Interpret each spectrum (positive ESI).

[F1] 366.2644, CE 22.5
(88.1121 1000) C5H14N+
Ion formula probably C21H36NO4+. A better scan would help confirm this. Retention time: 1107 s.
Candidates for C21H32O4 [M+NH4]+, with the chance of each: CC(=O)C1(O)CCC2C3CCC4CC(O)CCC4(C)C3C(=O)CC21C (0.10); not listed (0.90)

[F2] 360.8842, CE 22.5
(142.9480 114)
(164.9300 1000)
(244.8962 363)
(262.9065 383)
Likely inorganic or metal-containing ion. Retention time: 1108 s.

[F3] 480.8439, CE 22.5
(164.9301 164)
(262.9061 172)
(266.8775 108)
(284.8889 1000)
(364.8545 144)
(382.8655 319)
Likely inorganic or metal-containing ion. Retention time: 1105 s.

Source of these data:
Sample origin: Homo sapiens
Acquired on: Thermo Q Exactive Orbitrap
Sample: treatment: desaturase inhibitor; material: HepG2 cells; method: Reversed phase; Acquity CSH C18 (100 x 2.1mm, 1.7um); strain: HepG2; time: 24 h
Dataset: Monophasic lipidomics extraction in cancer cell line
